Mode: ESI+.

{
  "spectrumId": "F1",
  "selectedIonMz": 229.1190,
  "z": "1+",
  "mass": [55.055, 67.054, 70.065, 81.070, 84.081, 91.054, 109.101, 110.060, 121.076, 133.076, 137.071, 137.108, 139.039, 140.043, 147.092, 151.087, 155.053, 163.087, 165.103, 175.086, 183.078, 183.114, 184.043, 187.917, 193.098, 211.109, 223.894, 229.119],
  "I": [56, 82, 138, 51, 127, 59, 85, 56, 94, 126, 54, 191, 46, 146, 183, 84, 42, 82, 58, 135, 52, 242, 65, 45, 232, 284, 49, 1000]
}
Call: The ion is C10H17N2O4+. A better scan would help confirm this. Estimated probability 0.98. Elutes at 73 s.
Annotated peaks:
  55.055 C4H7+
  67.054 C5H7+
  70.065 C4H8N+
  81.070 C6H9+
  84.081 C5H10N+
  91.054 C7H7+
  109.101 C8H13+
  110.060 C6H8NO+
  121.076 C7H9N2+
  133.076 C8H9N2+ (loss of C2H8O4)
  137.071 C7H9N2O+ (loss of C3H8O3)
  137.108 C8H13N2+ (loss of C2H4O4)
  139.039 C7H7O3+ (loss of C3H10N2O)
  147.092 C9H11N2+ (loss of CH6O4)
  151.087 C8H11N2O+ (loss of C2H6O3)
  163.087 C9H11N2O+ (loss of CH6O3)
  165.103 C9H13N2O+ (loss of CH2O2 + H2O)
  175.086 C10H11N2O+ (loss of 3 H2O)
  183.078 C8H11N2O3+ (loss of C2H6O)
  183.114 C9H15N2O2+ (loss of CH2O2)
  193.098 C10H13N2O2+ (loss of 2 H2O)
  211.109 C10H15N2O3+ (loss of H2O)
  229.119 C10H17N2O4+ precursor

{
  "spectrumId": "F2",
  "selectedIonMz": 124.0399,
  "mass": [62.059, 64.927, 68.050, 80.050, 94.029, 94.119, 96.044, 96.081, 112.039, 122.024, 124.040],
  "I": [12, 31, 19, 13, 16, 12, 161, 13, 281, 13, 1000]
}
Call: Ion C6H6NO2+, likely [M+H]+ of C6H5NO2; structure open. Estimated probability 0.78. Elutes at 190 s.
Annotated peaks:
  68.050 C4H6N+ (loss of C2O2)
  80.050 C5H6N+ (loss of CO2)
  94.029 C5H4NO+ (loss of CH2O)
  96.044 C5H6NO+ (loss of CO)
  124.040 C6H6NO2+ precursor

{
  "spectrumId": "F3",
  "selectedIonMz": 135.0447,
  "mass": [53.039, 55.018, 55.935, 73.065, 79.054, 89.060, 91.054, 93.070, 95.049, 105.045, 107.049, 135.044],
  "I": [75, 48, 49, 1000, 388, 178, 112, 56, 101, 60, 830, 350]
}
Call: The ion is C8H7O2+. Estimated probability 1.00. Elutes at 202 s.
Annotated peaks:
  53.039 C4H5+ (loss of C4H2O2)
  55.018 C3H3O+ (loss of C5H4O)
  79.054 C6H7+ (loss of C2O2)
  91.054 C7H7+ (loss of CO2)
  107.049 C7H7O+ (loss of CO)
  135.044 C8H7O2+ precursor

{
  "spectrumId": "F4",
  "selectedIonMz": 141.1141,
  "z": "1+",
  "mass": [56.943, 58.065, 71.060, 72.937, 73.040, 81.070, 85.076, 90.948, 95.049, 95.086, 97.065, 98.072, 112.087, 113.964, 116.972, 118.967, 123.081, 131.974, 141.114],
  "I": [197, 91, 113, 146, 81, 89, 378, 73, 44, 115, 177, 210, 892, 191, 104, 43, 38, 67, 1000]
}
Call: [M+H]+ of C6H12N4; best candidate, uncertain: Methenamine, C1N2CN3CN1CN(C2)C3. A better scan would help confirm this. Estimated probability 0.60. Elutes at 206 s.
Annotated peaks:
  58.065 C3H8N+ (loss of C3H5N3)
  71.060 C3H7N2+ (loss of C3H6N2)
  85.076 C4H9N2+ (loss of C2H4N2)
  98.072 C4H8N3+ (loss of C2H5N)
  112.087 C5H10N3+ (loss of CH3N)
  141.114 C6H13N4+ precursor
Ranked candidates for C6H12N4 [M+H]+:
  Methenamine, C1N2CN3CN1CN(C2)C3: 0.60
  1,3,5,7-tetrazatricyclo[5.1.1.13,5]decane, C1N2CN1CN1CN(C1)C2: 0.07
  something else: 0.33

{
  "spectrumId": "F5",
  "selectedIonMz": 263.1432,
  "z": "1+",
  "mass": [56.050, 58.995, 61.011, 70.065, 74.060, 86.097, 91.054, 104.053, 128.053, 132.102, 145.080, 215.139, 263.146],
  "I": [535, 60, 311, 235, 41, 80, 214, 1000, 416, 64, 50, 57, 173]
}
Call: Ion C11H23N2O3S+, likely [M+H]+ of C11H22N2O3S; structure open. Class: Carboxylic acids and derivatives. Estimated probability 0.95. Elutes at 208 s.
Annotated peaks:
  56.050 C3H6N+
  58.995 C2H3S+
  61.011 C2H5S+
  70.065 C4H8N+
  74.060 C3H8NO+
  86.097 C5H12N+
  91.054 C7H7+
  104.053 C4H10NS+
  128.053 C6H10NS+
  132.102 C6H14NO2+
  145.080 C6H13N2S+
  215.139 C10H19N2O3+ (loss of CH4S)
Ranked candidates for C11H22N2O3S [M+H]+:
  methionylisoleucine, CCC(C)C(NC(=O)C(N)CCSC)C(=O)O: 0.30
  Met-Leu, CSCCC(N)C(=O)NC(CC(C)C)C(=O)O: 0.17
  something else: 0.53

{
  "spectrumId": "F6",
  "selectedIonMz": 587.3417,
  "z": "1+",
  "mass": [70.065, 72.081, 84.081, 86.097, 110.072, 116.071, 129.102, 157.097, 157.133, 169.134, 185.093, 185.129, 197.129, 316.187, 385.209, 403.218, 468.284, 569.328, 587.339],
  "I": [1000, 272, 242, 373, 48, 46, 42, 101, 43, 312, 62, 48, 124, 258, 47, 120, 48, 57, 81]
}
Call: Ion C26H47N6O9+, likely [M+H]+ of C26H46N6O9; structure open. Class: Polypeptides. A better scan would help confirm this. Estimated probability 0.85. Elutes at 216 s.
Annotated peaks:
  70.065 C4H8N+
  72.081 C4H10N+
  84.081 C5H10N+
  86.097 C5H12N+
  110.072 C5H8N3+
  116.071 C5H10NO2+
  129.102 C6H13N2O+
  157.097 C7H13N2O2+
  157.133 C8H17N2O+
  169.134 C9H17N2O+
  185.093 C8H13N2O3+
  185.129 C9H17N2O2+
  197.129 C10H17N2O2+
  316.187 C14H26N3O5+
  385.209 C17H29N4O6+
  403.218 C17H31N4O7+
  569.328 C26H45N6O8+ (loss of H2O)
  587.339 C26H47N6O9+ precursor

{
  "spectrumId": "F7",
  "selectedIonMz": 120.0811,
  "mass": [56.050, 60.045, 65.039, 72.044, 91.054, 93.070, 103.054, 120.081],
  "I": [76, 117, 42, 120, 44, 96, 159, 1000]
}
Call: The ion is C8H10N+. A better scan would help confirm this. Estimated probability 0.98. Elutes at 229 s.
Annotated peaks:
  56.050 C3H6N+ (loss of C5H4)
  65.039 C5H5+ (loss of C3H5N)
  91.054 C7H7+ (loss of CH3N)
  93.070 C7H9+ (loss of HCN)
  103.054 C8H7+ (loss of NH3)
  120.081 C8H10N+ precursor

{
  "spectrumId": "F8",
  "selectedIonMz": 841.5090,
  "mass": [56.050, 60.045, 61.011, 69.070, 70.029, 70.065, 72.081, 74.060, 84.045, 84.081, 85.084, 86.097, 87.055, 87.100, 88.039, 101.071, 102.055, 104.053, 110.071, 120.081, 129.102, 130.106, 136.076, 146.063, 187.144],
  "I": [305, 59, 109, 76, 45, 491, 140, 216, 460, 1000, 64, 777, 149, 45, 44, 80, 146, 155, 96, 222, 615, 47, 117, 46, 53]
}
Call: Low-mass fragments fit 136.076 C8H10NO+, 129.102 C6H13N2O+, 120.081 C8H10N+, 110.071 C5H8N3+, 102.055 C4H8NO2+, 101.071 C4H9N2O+, 87.055 C3H7N2O+, 86.097 C5H12N+, 84.081 C5H10N+, 84.045 C4H6NO+, 74.060 C3H8NO+, 72.081 C4H10N+, 70.065 C4H8N+, 69.070 C5H9+, 60.045 C2H6NO+, 56.050 C3H6N+. Commonly read as 120.081 (phenylalanine immonium), 86.097 (leucine or isoleucine immonium), 84.081 (lysine or pipecolate immonium), though other structures fit. Elutes at 275 s.

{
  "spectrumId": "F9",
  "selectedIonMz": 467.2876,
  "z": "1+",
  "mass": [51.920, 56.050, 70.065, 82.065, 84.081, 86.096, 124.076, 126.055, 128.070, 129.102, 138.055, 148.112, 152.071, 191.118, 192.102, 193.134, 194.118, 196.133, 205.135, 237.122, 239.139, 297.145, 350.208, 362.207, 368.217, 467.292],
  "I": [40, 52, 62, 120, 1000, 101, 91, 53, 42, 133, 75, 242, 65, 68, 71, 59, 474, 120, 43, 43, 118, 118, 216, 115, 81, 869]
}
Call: Low-mass fragments fit 152.071 C8H10NO2+, 148.112 C10H14N+, 138.055 C7H8NO2+, 126.055 C6H8NO2+, 124.076 C7H10NO+, 86.096 C5H12N+, 84.081 C5H10N+, 82.065 C5H8N+, 70.065 C4H8N+, 56.050 C3H6N+. Commonly read as 84.081 (lysine or pipecolate immonium), though other structures fit. Candidate ion formulas, none certain: C23H39N4O6+, score 0.32. Elutes at 281 s.

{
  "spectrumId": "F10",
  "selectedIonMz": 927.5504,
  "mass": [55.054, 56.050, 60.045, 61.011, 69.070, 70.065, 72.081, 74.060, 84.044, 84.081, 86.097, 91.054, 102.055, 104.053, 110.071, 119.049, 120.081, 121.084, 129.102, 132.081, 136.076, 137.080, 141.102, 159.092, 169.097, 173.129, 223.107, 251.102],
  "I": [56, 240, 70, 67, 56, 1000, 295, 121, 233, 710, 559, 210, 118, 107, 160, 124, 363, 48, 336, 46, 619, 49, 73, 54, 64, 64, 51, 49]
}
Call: Low-mass fragments fit 173.129 C8H17N2O2+, 159.092 C10H11N2+, 141.102 C7H13N2O+, 136.076 C8H10NO+, 129.102 C6H13N2O+, 120.081 C8H10N+, 110.071 C5H8N3+, 102.055 C4H8NO2+, 91.054 C7H7+, 86.097 C5H12N+, 84.081 C5H10N+, 84.044 C4H6NO+, 74.060 C3H8NO+, 72.081 C4H10N+, 70.065 C4H8N+, 69.070 C5H9+, 60.045 C2H6NO+, 56.050 C3H6N+, 55.054 C4H7+. Commonly read as 136.076 (tyrosine immonium), 120.081 (phenylalanine immonium), 110.071 (histidine immonium), though other structures fit. Elutes at 286 s.

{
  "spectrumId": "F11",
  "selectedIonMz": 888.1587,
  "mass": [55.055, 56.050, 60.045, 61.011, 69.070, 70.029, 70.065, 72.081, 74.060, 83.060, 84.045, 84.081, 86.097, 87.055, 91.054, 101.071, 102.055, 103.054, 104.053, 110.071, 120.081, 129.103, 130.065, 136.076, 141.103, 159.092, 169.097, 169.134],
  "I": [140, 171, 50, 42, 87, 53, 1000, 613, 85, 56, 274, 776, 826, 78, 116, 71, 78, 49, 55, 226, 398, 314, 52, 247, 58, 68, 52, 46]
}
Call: Low-mass fragments fit 169.097 C8H13N2O2+, 159.092 C10H11N2+, 141.103 C7H13N2O+, 136.076 C8H10NO+, 130.065 C9H8N+, 129.103 C6H13N2O+, 120.081 C8H10N+, 110.071 C5H8N3+, 102.055 C4H8NO2+, 101.071 C4H9N2O+, 91.054 C7H7+, 87.055 C3H7N2O+, 86.097 C5H12N+, 84.081 C5H10N+, 84.045 C4H6NO+, 83.060 C4H7N2+, 74.060 C3H8NO+, 72.081 C4H10N+, 70.065 C4H8N+, 70.029 C3H4NO+, 69.070 C5H9+, 60.045 C2H6NO+, 56.050 C3H6N+, 55.055 C4H7+. Commonly read as 136.076 (tyrosine immonium), 120.081 (phenylalanine immonium), 110.071 (histidine immonium), though other structures fit. Elutes at 294 s.

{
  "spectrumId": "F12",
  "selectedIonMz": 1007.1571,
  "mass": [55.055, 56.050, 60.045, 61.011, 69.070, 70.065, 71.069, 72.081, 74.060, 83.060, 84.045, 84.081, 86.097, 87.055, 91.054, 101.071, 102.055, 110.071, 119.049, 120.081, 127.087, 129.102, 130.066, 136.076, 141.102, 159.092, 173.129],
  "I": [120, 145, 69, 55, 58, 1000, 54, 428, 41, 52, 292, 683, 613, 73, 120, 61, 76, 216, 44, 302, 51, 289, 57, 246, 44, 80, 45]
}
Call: Low-mass fragments fit 159.092 C10H11N2+, 136.076 C8H10NO+, 130.066 C9H8N+, 129.102 C6H13N2O+, 127.087 C6H11N2O+, 120.081 C8H10N+, 110.071 C5H8N3+, 102.055 C4H8NO2+, 101.071 C4H9N2O+, 91.054 C7H7+, 87.055 C3H7N2O+, 86.097 C5H12N+, 84.081 C5H10N+, 84.045 C4H6NO+, 83.060 C4H7N2+, 72.081 C4H10N+, 70.065 C4H8N+, 69.070 C5H9+, 60.045 C2H6NO+, 56.050 C3H6N+, 55.055 C4H7+. Commonly read as 136.076 (tyrosine immonium), 120.081 (phenylalanine immonium), 110.071 (histidine immonium), though other structures fit. Elutes at 294 s.

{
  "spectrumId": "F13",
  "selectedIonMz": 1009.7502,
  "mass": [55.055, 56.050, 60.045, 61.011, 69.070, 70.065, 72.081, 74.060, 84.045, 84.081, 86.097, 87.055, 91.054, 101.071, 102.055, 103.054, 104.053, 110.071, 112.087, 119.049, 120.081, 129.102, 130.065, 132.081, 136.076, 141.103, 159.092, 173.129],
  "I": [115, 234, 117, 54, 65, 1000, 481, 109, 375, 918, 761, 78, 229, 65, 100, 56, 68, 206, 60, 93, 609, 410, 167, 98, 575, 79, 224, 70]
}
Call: Low-mass fragments fit 173.129 C8H17N2O2+, 159.092 C10H11N2+, 141.103 C7H13N2O+, 136.076 C8H10NO+, 132.081 C9H10N+, 130.065 C9H8N+, 129.102 C6H13N2O+, 120.081 C8H10N+, 112.087 C5H10N3+, 110.071 C5H8N3+, 103.054 C8H7+, 102.055 C4H8NO2+, 101.071 C4H9N2O+, 91.054 C7H7+, 87.055 C3H7N2O+, 86.097 C5H12N+, 84.081 C5H10N+, 84.045 C4H6NO+, 74.060 C3H8NO+, 72.081 C4H10N+, 70.065 C4H8N+, 69.070 C5H9+, 60.045 C2H6NO+, 56.050 C3H6N+, 55.055 C4H7+. Commonly read as 159.092 (tryptophan immonium), 136.076 (tyrosine immonium), 130.065 (indole methylene), though other structures fit. Elutes at 295 s.

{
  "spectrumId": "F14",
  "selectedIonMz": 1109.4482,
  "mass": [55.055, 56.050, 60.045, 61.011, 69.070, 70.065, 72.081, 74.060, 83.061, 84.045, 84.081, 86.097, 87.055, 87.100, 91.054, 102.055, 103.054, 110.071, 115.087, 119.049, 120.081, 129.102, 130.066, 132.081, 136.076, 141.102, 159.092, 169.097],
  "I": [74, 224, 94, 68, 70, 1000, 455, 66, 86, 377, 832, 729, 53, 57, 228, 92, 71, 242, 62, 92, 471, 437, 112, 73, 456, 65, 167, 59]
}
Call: Low-mass fragments fit 159.092 C10H11N2+, 141.102 C7H13N2O+, 136.076 C8H10NO+, 132.081 C9H10N+, 130.066 C9H8N+, 129.102 C6H13N2O+, 120.081 C8H10N+, 115.087 C5H11N2O+, 110.071 C5H8N3+, 103.054 C8H7+, 102.055 C4H8NO2+, 91.054 C7H7+, 87.055 C3H7N2O+, 86.097 C5H12N+, 84.081 C5H10N+, 84.045 C4H6NO+, 83.061 C4H7N2+, 74.060 C3H8NO+, 72.081 C4H10N+, 70.065 C4H8N+, 69.070 C5H9+, 60.045 C2H6NO+, 56.050 C3H6N+, 55.055 C4H7+. Commonly read as 159.092 (tryptophan immonium), 136.076 (tyrosine immonium), 120.081 (phenylalanine immonium), though other structures fit. Elutes at 295 s.

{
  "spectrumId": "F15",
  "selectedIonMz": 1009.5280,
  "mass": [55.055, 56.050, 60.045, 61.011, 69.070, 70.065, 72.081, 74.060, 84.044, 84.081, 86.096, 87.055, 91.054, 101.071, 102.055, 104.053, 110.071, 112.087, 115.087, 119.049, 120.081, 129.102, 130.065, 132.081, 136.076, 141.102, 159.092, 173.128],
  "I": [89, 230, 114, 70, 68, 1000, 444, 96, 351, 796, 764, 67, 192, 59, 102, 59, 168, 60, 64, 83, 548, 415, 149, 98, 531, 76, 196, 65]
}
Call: Ion C50H73N8O14+, likely [2M+H]+ of C25H36N4O7; structure open. This ion alone may not settle the call. Estimated probability 0.75. Elutes at 295 s.
Annotated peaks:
  55.055 C4H7+
  56.050 C3H6N+
  60.045 C2H6NO+
  69.070 C5H9+
  70.065 C4H8N+
  72.081 C4H10N+
  74.060 C3H8NO+
  84.044 C4H6NO+
  84.081 C5H10N+
  86.096 C5H12N+
  87.055 C3H7N2O+
  91.054 C7H7+
  101.071 C4H9N2O+
  102.055 C4H8NO2+
  110.071 C5H8N3+
  112.087 C5H10N3+
  115.087 C5H11N2O+
  119.049 C8H7O+
  120.081 C8H10N+
  129.102 C6H13N2O+
  130.065 C9H8N+
  132.081 C9H10N+
  136.076 C8H10NO+
  141.102 C7H13N2O+
  159.092 C10H11N2+
  173.128 C8H17N2O2+

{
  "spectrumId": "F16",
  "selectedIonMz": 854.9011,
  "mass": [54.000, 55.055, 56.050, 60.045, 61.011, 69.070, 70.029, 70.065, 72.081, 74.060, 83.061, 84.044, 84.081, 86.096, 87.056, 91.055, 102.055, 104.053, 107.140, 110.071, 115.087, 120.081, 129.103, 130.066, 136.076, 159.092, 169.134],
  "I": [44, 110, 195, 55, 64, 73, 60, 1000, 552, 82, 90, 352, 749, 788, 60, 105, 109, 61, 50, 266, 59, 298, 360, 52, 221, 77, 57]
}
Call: Low-mass fragments fit 169.134 C9H17N2O+, 159.092 C10H11N2+, 136.076 C8H10NO+, 130.066 C9H8N+, 129.103 C6H13N2O+, 120.081 C8H10N+, 115.087 C5H11N2O+, 110.071 C5H8N3+, 102.055 C4H8NO2+, 91.055 C7H7+, 87.056 C3H7N2O+, 86.096 C5H12N+, 84.081 C5H10N+, 84.044 C4H6NO+, 83.061 C4H7N2+, 74.060 C3H8NO+, 72.081 C4H10N+, 70.065 C4H8N+, 70.029 C3H4NO+, 69.070 C5H9+, 60.045 C2H6NO+, 56.050 C3H6N+, 55.055 C4H7+. Commonly read as 136.076 (tyrosine immonium), 120.081 (phenylalanine immonium), 110.071 (histidine immonium), though other structures fit. Elutes at 296 s.

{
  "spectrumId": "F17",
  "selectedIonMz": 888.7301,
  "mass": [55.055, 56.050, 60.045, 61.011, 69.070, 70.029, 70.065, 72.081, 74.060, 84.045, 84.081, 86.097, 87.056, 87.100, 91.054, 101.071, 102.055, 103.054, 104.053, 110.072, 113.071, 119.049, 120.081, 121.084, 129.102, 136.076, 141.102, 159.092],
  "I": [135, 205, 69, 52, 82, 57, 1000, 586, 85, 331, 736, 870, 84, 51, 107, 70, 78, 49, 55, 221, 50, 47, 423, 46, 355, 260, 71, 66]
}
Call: Low-mass fragments fit 159.092 C10H11N2+, 141.102 C7H13N2O+, 136.076 C8H10NO+, 129.102 C6H13N2O+, 120.081 C8H10N+, 113.071 C5H9N2O+, 110.072 C5H8N3+, 102.055 C4H8NO2+, 101.071 C4H9N2O+, 91.054 C7H7+, 87.056 C3H7N2O+, 86.097 C5H12N+, 84.081 C5H10N+, 84.045 C4H6NO+, 74.060 C3H8NO+, 72.081 C4H10N+, 70.065 C4H8N+, 70.029 C3H4NO+, 69.070 C5H9+, 60.045 C2H6NO+, 56.050 C3H6N+, 55.055 C4H7+. Commonly read as 136.076 (tyrosine immonium), 120.081 (phenylalanine immonium), 110.072 (histidine immonium), though other structures fit. Elutes at 296 s.

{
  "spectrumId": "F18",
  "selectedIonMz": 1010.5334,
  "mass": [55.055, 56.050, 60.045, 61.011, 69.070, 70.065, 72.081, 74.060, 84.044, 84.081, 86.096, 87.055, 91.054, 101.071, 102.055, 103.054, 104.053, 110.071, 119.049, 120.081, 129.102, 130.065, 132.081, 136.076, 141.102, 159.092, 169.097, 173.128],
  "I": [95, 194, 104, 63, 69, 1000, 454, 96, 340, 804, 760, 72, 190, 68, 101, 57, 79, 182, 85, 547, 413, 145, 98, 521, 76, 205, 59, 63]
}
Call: Low-mass fragments fit 159.092 C10H11N2+, 141.102 C7H13N2O+, 136.076 C8H10NO+, 132.081 C9H10N+, 130.065 C9H8N+, 129.102 C6H13N2O+, 120.081 C8H10N+, 110.071 C5H8N3+, 103.054 C8H7+, 102.055 C4H8NO2+, 101.071 C4H9N2O+, 91.054 C7H7+, 87.055 C3H7N2O+, 86.096 C5H12N+, 84.081 C5H10N+, 84.044 C4H6NO+, 74.060 C3H8NO+, 72.081 C4H10N+, 70.065 C4H8N+, 69.070 C5H9+, 60.045 C2H6NO+, 56.050 C3H6N+, 55.055 C4H7+. Commonly read as 159.092 (tryptophan immonium), 136.076 (tyrosine immonium), 120.081 (phenylalanine immonium), though other structures fit. Elutes at 296 s.

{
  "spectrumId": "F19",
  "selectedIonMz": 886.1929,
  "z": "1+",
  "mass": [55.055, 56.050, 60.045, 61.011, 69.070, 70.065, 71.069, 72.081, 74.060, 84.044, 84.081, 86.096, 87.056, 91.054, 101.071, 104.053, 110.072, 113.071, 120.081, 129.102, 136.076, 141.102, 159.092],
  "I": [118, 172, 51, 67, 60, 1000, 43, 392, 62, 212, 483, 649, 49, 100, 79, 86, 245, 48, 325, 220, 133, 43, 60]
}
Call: Low-mass fragments fit 159.092 C10H11N2+, 136.076 C8H10NO+, 129.102 C6H13N2O+, 120.081 C8H10N+, 101.071 C4H9N2O+, 91.054 C7H7+, 86.096 C5H12N+, 84.081 C5H10N+, 84.044 C4H6NO+, 74.060 C3H8NO+, 72.081 C4H10N+, 70.065 C4H8N+, 69.070 C5H9+, 60.045 C2H6NO+, 56.050 C3H6N+, 55.055 C4H7+. Commonly read as 120.081 (phenylalanine immonium), 86.096 (leucine or isoleucine immonium), 84.081 (lysine or pipecolate immonium), though other structures fit. Elutes at 297 s.

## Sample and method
Organism or sample type: Mus musculus
MS platform: Q Exactive
Run details: material: feces; strain: C57BL/6J; method: Q Exactive
Dataset: Hyperglycemic Gut Antibiotic Resilience
Accession: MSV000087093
